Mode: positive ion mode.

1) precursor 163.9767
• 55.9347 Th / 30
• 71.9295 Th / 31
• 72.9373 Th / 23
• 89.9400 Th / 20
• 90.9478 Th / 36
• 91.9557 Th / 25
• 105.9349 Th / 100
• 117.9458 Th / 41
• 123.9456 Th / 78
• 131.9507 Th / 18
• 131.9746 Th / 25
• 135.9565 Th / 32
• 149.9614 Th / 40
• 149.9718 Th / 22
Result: Likely inorganic or metal-containing ion. Observed at 3.0 min.

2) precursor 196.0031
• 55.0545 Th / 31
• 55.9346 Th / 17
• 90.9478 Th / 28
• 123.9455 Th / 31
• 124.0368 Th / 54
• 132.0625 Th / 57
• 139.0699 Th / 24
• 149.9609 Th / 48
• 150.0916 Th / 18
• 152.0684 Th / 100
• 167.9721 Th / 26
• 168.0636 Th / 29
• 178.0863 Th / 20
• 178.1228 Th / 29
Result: Likely iron adduct ion: FeC4H12O5+. This scan alone may not settle the call. Observed at 3.1 min.

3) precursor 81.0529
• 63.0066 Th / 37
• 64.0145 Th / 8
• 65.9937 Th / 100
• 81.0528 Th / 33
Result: Tentative composition C5H6N+. What was isolated is the M+1 isotope of that ion. Observed at 3.3 min.

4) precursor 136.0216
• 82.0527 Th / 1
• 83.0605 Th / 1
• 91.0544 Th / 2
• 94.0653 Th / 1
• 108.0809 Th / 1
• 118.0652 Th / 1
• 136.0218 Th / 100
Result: Ion formula C7H6NS+; adduct and structure open. This scan alone may not settle the call. Observed at 3.0 min.

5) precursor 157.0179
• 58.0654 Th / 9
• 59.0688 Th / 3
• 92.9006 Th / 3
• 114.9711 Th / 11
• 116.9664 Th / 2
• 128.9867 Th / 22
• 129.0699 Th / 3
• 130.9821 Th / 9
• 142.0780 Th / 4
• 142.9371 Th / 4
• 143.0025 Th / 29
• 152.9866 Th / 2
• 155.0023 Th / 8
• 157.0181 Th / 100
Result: Mass differences fit C2H4 to 128.9867, C3H6 to 114.9711. Observed at 3.1 min.

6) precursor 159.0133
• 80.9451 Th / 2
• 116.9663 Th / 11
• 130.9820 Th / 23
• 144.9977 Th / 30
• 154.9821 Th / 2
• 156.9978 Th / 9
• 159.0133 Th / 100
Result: Mass differences fit C2H4 to 130.9820, C3H6 to 116.9663. Observed at 3.0 min.

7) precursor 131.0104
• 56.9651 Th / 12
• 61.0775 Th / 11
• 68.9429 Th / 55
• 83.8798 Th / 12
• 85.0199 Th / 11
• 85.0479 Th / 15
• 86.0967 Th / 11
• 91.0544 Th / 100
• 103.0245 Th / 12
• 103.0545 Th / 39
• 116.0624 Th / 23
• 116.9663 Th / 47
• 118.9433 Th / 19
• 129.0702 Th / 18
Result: No annotation. Observed at 3.1 min.

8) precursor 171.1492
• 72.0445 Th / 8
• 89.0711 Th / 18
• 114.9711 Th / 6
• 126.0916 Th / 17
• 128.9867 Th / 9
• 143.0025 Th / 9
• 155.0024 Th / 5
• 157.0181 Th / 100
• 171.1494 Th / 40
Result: Tentative composition C9H19N2O+. Some main peaks are unassigned, so the spectrum may be mixed. Observed at 3.1 min.

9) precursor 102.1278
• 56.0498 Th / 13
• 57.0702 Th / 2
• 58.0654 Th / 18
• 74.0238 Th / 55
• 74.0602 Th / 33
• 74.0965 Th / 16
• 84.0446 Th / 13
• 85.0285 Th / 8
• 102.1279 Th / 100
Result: Ion C6H16N+, likely [M+H]+ of C6H15N; structure open. Observed at 3.2 min.

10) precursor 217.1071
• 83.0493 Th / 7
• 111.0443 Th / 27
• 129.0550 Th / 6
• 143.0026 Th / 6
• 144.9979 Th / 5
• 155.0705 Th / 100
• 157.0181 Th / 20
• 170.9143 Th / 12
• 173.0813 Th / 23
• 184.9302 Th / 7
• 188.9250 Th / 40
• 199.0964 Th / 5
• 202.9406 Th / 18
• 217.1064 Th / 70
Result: Ion C10H17O5+, likely [M+H]+ of C10H16O5; structure open. Observed at 3.2 min.
Fragment ions: m/z 217.1064 C10H17O5+ (precursor) | m/z 199.0964 C10H15O4+ (loss of H2O) | m/z 173.0813 C8H13O4+ (loss of C2H4O) | m/z 155.0705 C8H11O3+ (loss of C2H6O2) | m/z 129.0550 C6H9O3+ (loss of C4H8O2) | m/z 111.0443 C6H7O2+ (loss of C4H10O3) | m/z 83.0493 C5H7O+ (loss of C5H10O4)
Candidates, with the chance of each: Lactone G (AA-DEG), O=C1CCCCC(=O)OCCOCCO1 as [M+H]+, p=0.21 | bis(2-hydroxyethyl) hexanedioate, O=C(CCCCC(=O)OCCO)OCCO as [M+H-H2O]+, p=0.06 | something else, p=0.73

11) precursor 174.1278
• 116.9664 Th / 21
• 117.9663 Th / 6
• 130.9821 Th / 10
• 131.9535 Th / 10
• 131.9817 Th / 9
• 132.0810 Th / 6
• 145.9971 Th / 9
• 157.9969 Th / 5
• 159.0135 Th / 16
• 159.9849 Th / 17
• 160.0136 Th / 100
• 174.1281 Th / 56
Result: Tentative composition C12H16N+. This spectrum alone may not be enough to confirm it. Some main peaks are unassigned, so the spectrum may be mixed. Observed at 3.1 min.

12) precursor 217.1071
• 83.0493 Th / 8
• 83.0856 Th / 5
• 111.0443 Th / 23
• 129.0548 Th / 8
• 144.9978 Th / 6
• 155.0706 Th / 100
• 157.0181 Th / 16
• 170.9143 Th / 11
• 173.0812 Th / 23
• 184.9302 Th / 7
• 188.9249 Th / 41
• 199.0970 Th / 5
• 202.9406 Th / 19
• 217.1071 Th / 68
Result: Ion C10H17O5+, likely [M+H]+ of C10H16O5; structure open. Observed at 3.0 min.
Fragment ions: m/z 217.1071 C10H17O5+ (precursor) | m/z 199.0970 C10H15O4+ (loss of H2O) | m/z 173.0812 C8H13O4+ (loss of C2H4O) | m/z 155.0706 C8H11O3+ (loss of C2H6O2) | m/z 129.0548 C6H9O3+ (loss of C4H8O2) | m/z 111.0443 C6H7O2+ (loss of C4H10O3) | m/z 83.0856 C6H11+ (loss of C4H6O5) | m/z 83.0493 C5H7O+ (loss of C5H10O4)
Candidates, with the chance of each: Lactone G (AA-DEG), O=C1CCCCC(=O)OCCOCCO1 as [M+H]+, p=0.21 | bis(2-hydroxyethyl) hexanedioate, O=C(CCCCC(=O)OCCO)OCCO as [M+H-H2O]+, p=0.06 | something else, p=0.73

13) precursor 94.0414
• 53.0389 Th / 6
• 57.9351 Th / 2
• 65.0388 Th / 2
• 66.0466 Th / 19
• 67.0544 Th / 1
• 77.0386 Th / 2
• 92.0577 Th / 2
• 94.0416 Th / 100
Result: Mass differences fit CO to 66.0466. Fragments with one fitting formula: 77.0386 C6H5+, 65.0388 C5H5+, 53.0389 C4H5+. Observed at 3.1 min.

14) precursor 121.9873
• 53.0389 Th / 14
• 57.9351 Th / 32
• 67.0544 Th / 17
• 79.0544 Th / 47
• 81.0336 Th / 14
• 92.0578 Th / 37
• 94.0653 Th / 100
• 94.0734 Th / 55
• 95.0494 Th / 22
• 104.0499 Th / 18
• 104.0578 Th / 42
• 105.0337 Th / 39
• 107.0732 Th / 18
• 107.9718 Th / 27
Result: No annotation. Observed at 3.1 min.

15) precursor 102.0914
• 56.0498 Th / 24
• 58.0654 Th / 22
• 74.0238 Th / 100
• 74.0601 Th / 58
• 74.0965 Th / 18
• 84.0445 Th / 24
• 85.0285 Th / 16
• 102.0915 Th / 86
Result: Ion formula C5H12NO+; adduct and structure open. Observed at 3.0 min.

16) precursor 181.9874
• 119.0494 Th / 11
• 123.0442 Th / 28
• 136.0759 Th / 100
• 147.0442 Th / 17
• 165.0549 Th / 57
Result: Likely inorganic or metal-containing ion. This scan alone may not settle the call. Observed at 3.1 min.

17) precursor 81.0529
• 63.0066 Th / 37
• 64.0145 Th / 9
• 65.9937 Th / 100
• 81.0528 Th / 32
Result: Tentative composition C5H6N+. What was isolated is the M+1 isotope of that ion. Observed at 3.1 min.

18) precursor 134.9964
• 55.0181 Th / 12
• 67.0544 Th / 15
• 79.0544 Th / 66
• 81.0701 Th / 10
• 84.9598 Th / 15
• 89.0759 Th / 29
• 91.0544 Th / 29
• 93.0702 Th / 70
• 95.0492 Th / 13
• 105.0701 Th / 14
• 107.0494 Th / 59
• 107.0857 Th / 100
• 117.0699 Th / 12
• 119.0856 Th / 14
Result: Fragments with one fitting formula: 55.0181 C3H3O+. Observed at 3.2 min.

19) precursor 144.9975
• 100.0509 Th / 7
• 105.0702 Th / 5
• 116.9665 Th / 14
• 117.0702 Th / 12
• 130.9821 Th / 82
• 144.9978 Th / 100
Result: Likely inorganic or metal-containing ion. Observed at 3.0 min.

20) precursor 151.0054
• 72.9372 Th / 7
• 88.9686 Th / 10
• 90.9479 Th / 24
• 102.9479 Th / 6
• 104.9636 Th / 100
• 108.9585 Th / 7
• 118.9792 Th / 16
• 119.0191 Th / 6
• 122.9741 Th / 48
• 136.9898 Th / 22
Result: Likely inorganic or metal-containing ion. Observed at 3.1 min.

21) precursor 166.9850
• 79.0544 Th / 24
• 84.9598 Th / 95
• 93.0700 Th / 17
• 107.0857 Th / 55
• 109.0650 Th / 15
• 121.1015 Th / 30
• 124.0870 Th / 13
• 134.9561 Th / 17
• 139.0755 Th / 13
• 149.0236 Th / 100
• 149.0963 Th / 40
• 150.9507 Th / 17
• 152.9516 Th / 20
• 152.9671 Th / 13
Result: Unassigned. Observed at 3.2 min.

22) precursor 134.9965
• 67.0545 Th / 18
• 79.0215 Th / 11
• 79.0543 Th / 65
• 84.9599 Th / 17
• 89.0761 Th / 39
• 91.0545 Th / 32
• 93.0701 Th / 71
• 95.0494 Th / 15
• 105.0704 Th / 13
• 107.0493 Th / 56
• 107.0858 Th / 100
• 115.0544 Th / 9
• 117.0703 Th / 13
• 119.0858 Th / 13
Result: Unassigned. Observed at 3.0 min.

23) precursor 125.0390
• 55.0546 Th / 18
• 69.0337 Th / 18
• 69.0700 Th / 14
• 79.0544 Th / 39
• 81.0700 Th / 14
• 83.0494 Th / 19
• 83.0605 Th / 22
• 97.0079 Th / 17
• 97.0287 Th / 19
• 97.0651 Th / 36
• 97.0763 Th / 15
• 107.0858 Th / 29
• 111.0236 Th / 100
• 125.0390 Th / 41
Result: Mass differences fit C2H4 to 97.0079. Observed at 3.3 min.

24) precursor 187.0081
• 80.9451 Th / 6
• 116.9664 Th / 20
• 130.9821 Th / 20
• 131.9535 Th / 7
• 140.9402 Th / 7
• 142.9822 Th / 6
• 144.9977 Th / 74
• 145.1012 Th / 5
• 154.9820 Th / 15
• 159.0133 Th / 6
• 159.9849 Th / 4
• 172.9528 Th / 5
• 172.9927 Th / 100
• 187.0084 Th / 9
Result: Mass differences fit CH4O to 154.9820, C2H2O to 144.9977. Observed at 3.1 min.

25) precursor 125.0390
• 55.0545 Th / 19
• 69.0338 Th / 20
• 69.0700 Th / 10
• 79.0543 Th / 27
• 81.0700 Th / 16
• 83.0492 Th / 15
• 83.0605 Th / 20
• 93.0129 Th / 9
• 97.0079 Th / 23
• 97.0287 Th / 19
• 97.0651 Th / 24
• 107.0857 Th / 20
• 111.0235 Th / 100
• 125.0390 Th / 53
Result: Mass differences fit C2H4 to 97.0079. Observed at 3.1 min.

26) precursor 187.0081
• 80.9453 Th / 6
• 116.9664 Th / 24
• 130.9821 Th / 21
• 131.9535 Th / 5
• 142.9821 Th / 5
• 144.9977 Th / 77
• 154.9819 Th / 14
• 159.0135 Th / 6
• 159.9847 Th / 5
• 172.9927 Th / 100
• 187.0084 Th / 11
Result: Mass differences fit CH4O to 154.9819, C2H2O to 144.9977. Observed at 3.2 min.

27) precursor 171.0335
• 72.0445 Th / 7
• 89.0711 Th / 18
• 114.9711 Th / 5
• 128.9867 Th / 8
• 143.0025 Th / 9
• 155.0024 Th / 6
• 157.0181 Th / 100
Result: Likely calcium adduct ion: CaC7H10NNa+. Observed at 3.0 min.

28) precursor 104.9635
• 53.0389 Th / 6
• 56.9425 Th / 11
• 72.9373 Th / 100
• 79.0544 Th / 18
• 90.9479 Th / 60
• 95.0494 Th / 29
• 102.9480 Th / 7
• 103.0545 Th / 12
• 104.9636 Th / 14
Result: Likely iron adduct ion: FeCH5O2+. Observed at 3.1 min.

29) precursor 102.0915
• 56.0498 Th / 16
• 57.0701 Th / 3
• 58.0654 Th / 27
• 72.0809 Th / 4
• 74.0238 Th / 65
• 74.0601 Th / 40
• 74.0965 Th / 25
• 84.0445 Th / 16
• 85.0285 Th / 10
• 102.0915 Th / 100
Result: Ion formula C5H12NO+; adduct and structure open. Observed at 3.2 min.
Fragment ions: m/z 102.0915 C5H12NO+ (precursor) | m/z 74.0965 C4H12N+ (loss of CO) | m/z 74.0601 C3H8NO+ (loss of C2H4) | m/z 72.0809 C4H10N+ (loss of CH2O) | m/z 58.0654 C3H8N+ (loss of C2H4O) | m/z 57.0701 C4H9+ (loss of CH3NO) | m/z 56.0498 C3H6N+ (loss of C2H6O)

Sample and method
Mass spectrometer: Q Exactive HF
This injection: method: LC-HRMS Q Exactive HF, positive mode; extract: solid-phase extraction (HLB disk), acetonitrile/water 10:90; setting: river, Luxembourg monitoring; material: river surface water
Title: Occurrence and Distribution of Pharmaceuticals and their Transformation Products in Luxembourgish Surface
